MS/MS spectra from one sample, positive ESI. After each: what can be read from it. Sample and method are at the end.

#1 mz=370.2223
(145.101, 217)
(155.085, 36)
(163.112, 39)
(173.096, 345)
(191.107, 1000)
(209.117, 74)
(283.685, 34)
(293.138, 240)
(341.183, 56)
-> Fragment formulas: 293.138 C16H21O5+, 209.117 C12H17O3+, 191.107 C12H15O2+, 173.096 C12H13O+, 145.101 C11H13+. Ion C19H32NO6+, likely [M+NH4]+ of C19H28O6; structure open. RT = 388 s

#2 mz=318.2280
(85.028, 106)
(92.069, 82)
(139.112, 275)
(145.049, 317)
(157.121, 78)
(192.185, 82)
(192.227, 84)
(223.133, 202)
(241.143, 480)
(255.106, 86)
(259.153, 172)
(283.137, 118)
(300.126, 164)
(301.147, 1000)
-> Mass differences fit C3H9N to 259.153. RT = 391 s

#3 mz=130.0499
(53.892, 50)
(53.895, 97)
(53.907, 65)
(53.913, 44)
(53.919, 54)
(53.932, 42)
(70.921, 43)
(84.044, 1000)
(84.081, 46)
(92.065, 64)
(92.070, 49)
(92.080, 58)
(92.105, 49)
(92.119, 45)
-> Mass differences fit CH2O2 to 84.044. The ion is C5H8NO3+. A better scan would help confirm this. RT = 395 s

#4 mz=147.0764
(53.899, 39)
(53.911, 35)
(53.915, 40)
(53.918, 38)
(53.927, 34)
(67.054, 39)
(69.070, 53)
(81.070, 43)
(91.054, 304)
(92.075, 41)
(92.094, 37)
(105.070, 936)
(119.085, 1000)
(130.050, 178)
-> Mass differences fit NH3 to 130.050. Best ion formula, uncertain: C5H11N2O3+. Some main peaks are unassigned, so the spectrum may be mixed. RT = 395 s

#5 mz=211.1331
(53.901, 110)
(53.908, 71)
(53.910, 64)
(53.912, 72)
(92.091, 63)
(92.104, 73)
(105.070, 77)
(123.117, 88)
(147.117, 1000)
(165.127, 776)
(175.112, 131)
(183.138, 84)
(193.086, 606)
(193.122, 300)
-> Mass differences fit H2O to 193.122, 2 H2O to 175.112, CH2O2 to 165.127, CH2O2 + H2O to 147.117. Fragment formulas: 193.122 C12H17O2+, 165.127 C11H17O+, 147.117 C11H15+. Ion C12H19O3+, likely [M+H]+ of C12H18O3; structure open. RT = 397 s

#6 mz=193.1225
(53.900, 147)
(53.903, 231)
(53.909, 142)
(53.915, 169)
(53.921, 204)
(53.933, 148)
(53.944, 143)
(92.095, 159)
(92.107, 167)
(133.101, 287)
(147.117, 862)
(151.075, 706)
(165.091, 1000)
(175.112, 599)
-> Mass differences fit H2O to 175.112, C2H4 to 165.091, C3H6 to 151.075, CH2O2 to 147.117. Fragments: 175.112 C12H15O+, 165.091 C10H13O2+, 151.075 C9H11O2+, 147.117 C11H15+, 133.101 C10H13+. Ion C12H17O2+, likely [M+H]+ of C12H16O2; structure open. RT = 398 s.
Candidates for C12H16O2 [M+H]+, with the chance of each: Senkyunolide A, CCCCC1OC(=O)C2=C1CCC=C2: 0.29; not listed: 0.71

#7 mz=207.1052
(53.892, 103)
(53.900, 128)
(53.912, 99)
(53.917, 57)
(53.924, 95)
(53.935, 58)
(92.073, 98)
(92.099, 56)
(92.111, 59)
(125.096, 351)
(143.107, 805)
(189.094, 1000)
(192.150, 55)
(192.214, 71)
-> Mass differences fit H2O to 189.094. Best ion formula, uncertain: C9H19O3S+. A better scan would help confirm this. RT = 399 s

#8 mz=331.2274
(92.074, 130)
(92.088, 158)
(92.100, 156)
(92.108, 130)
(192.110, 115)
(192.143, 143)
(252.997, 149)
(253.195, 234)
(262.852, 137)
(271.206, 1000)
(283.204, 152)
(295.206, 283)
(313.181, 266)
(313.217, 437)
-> Mass differences fit H2O to 313.217, 2 H2O to 295.206, C2H4O2 to 271.206. Assigned ions: 283.204 C20H27O+, 271.206 C19H27O+, 253.195 C19H25+. Best ion formula, uncertain: C21H31O3+. RT = 399 s

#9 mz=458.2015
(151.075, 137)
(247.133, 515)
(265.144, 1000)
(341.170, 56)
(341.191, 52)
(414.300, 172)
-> Ion C21H32NO10+, likely [M+NH4]+ of C21H28O10; structure open. A better scan would help confirm this. RT = 402 s

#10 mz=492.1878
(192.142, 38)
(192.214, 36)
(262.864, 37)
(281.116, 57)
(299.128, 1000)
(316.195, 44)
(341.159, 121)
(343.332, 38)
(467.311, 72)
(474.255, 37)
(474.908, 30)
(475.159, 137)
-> Ion C24H30NO10+, likely [M+NH4]+ of C24H26O10; structure open. A better scan would help confirm this. RT = 409 s

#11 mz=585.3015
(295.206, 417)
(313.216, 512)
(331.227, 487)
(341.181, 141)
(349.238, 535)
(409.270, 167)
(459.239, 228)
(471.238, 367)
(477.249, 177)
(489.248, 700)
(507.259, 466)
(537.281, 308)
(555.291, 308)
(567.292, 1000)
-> Mass differences fit H2O to 567.292, CH2O to 555.291, C6H8O6 to 409.270. RT = 411 s

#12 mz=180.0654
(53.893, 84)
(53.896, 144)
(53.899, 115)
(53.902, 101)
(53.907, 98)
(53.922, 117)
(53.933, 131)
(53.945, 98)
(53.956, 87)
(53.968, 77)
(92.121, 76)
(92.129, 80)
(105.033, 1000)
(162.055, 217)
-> Mass differences fit H2O to 162.055, C2H5NO2 to 105.033. Assigned ions: 162.055 C9H8NO2+, 105.033 C7H5O+. [M+H]+ of C9H9NO3; a weak lead is Hippuric acid, O=C(O)CNC(=O)c1ccccc1 or something close to it. Class: Benzene and substituted derivatives. RT = 413 s.
Candidates for C9H9NO3 [M+H]+, with the chance of each: Hippuric acid, O=C(O)CNC(=O)c1ccccc1: 0.30; not listed: 0.70

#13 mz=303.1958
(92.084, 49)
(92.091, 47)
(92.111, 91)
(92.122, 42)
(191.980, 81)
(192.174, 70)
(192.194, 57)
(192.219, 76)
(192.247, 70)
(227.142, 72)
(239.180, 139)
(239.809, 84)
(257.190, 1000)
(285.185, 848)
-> Mass differences fit H2O to 285.185, CH2O2 to 257.190, CH2O2 + H2O to 239.180. Best ion formula, uncertain: C19H27O3+. Possibly formed in the source. RT = 414 s

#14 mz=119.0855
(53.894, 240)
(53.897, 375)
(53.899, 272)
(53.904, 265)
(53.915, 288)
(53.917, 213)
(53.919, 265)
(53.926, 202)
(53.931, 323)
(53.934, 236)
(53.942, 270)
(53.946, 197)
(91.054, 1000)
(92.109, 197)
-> Mass differences fit C2H4 to 91.054. Best ion formula, uncertain: C9H11+. Some main peaks are unassigned, so the spectrum may be mixed. RT = 419 s

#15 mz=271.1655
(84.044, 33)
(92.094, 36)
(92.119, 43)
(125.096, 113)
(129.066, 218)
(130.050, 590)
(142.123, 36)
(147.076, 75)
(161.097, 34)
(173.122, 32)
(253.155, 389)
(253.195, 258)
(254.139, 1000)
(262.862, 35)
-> Mass differences fit NH3 to 254.139, H2O to 253.155. Main product ions: 254.139 C13H20NO4+, 130.050 C5H8NO3+. Probably FA 8:1 amide of glutamine, C13H22N2O4, as [M+H]+. RT = 420 s

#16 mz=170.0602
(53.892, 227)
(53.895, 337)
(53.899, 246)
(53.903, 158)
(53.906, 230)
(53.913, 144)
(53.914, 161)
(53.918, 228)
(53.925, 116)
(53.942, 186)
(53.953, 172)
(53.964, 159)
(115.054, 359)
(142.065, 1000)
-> Mass differences fit CO to 142.065. Peaks explained: 142.065 C10H8N+, 115.054 C9H7+. Best ion formula, uncertain: C11H8NO+. Some main peaks are unassigned, so the spectrum may be mixed. RT = 425 s

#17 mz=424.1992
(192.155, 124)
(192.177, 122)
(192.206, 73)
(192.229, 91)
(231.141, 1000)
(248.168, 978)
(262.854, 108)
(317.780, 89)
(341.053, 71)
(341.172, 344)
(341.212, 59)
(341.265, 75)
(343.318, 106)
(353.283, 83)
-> Mass differences fit C6H8O6 to 248.168. Peaks explained: 248.168 C12H26NO2S+, 231.141 C12H23O2S+. Best ion formula, uncertain: C18H34NO8S+. RT = 430 s

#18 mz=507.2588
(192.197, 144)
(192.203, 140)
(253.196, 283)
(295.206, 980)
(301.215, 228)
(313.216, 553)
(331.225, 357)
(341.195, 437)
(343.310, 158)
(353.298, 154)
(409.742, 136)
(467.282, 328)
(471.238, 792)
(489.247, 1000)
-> Mass differences fit H2O to 489.247, 2 H2O to 471.238, C6H8O6 to 331.225. Assigned ions: 489.247 C27H37O8+, 471.238 C27H35O7+, 295.206 C21H27O+. Best ion formula, uncertain: C27H39O9+. RT = 434 s

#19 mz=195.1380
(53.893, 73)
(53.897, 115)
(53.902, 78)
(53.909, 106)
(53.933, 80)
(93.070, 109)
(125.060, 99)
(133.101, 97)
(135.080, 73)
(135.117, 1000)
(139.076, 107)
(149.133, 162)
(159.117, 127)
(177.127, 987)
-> Mass differences fit H2O to 177.127, 2 H2O to 159.117, CH2O2 to 149.133, C2H4O2 to 135.117. Peaks explained: 177.127 C12H17O+, 159.117 C12H15+, 149.133 C11H17+, 139.076 C8H11O2+, 135.117 C10H15+, 93.070 C7H9+. Ion C12H19O2+, likely [M+H]+ of C12H18O2; structure open. RT = 442 s

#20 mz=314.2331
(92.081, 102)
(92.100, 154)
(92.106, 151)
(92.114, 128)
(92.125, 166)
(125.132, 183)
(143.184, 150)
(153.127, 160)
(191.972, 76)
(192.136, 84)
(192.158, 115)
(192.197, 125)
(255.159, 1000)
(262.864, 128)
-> Mass differences fit C3H9N to 255.159. The ion is C17H32NO4+. Class: Fatty Acyls. A better scan would help confirm this. RT = 453 s

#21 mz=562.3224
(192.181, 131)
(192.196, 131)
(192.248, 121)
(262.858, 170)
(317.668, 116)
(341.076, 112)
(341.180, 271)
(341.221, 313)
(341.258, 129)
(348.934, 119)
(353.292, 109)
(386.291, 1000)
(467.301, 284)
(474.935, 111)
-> Mass differences fit C6H8O6 to 386.291. RT = 463 s

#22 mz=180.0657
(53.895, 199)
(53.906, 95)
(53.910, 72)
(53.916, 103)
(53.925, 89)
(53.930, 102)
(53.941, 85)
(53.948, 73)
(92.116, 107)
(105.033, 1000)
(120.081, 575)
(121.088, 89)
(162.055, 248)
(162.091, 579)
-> Mass differences fit H2O to 162.055, C2H5NO2 to 105.033. Peaks explained: 162.055 C9H8NO2+, 105.033 C7H5O+. Ion C9H10NO3+, likely [M+H]+ of C9H9NO3; structure open. RT = 468 s.
Candidates for C9H9NO3 [M+H]+, with the chance of each: Hippuric acid, O=C(O)CNC(=O)c1ccccc1: 0.34; not listed: 0.66

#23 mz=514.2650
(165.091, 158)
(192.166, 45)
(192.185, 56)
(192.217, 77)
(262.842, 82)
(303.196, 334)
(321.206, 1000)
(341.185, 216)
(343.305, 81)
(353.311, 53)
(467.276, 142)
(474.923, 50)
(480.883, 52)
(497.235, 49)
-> Ion C25H40NO10+, likely [M+NH4]+ of C25H36O10; structure open. A better scan would help confirm this. RT = 506 s

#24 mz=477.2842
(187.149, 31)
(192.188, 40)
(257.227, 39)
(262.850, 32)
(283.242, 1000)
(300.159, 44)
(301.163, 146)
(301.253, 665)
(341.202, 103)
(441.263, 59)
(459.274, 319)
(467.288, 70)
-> Mass differences fit H2O to 459.274, C6H8O6 to 301.253. RT = 510 s

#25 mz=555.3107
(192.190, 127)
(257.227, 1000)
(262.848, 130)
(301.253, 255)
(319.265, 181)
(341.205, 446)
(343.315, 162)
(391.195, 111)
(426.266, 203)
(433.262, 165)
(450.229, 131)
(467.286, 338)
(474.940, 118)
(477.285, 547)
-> Mass differences fit C5H7NO3 to 426.266. RT = 512 s

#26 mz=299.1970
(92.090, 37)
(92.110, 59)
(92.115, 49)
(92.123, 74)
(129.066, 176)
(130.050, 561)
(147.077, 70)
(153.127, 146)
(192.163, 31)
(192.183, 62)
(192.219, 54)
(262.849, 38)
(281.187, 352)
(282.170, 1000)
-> Mass differences fit NH3 to 282.170, H2O to 281.187. Fragment formulas: 282.170 C15H24NO4+, 153.127 C10H17O+, 130.050 C5H8NO3+, 129.066 C5H9N2O2+. Best ion formula, uncertain: C15H27N2O4+. RT = 516 s

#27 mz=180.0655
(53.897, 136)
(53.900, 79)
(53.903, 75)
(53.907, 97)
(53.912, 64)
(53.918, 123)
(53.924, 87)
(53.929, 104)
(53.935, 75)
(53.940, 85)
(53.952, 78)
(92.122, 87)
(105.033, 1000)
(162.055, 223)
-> Mass differences fit H2O to 162.055, C2H5NO2 to 105.033. Main product ions: 162.055 C9H8NO2+, 105.033 C7H5O+. [M+H]+ of C9H9NO3; a weak lead is Hippuric acid, O=C(O)CNC(=O)c1ccccc1 or something close to it. Class: Benzene and substituted derivatives. RT = 518 s.
Candidates for C9H9NO3 [M+H]+, with the chance of each: Hippuric acid, O=C(O)CNC(=O)c1ccccc1: 0.30; not listed: 0.70

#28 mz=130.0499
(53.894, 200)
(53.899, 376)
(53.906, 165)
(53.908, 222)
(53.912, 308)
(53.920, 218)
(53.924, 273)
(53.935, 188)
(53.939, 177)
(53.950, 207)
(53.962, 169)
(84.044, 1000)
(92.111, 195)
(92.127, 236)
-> Mass differences fit CH2O2 to 84.044. Best ion formula, uncertain: C5H8NO3+. A better scan would help confirm this. Some main peaks are unassigned, so the spectrum may be mixed. RT = 537 s

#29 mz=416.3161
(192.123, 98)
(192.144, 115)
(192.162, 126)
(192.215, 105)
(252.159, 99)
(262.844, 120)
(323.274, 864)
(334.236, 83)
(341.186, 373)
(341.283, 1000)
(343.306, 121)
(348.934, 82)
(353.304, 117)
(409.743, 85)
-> Mass differences fit C2H5NO2 to 341.283. Assigned ions: 341.283 C24H37O+, 334.236 C20H32NO3+, 252.159 C14H22NO3+. The ion is C26H42NO3+. RT = 567 s

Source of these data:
Sample origin: Homo sapiens
Instrument: LTQ Orbitrap
Sample metadata: treatment: blueberry (Vaccinium corymbosum) supplement; material: urine; method: positive ionization, DDA, LTQ Orbitrap; time: 30 min
Project: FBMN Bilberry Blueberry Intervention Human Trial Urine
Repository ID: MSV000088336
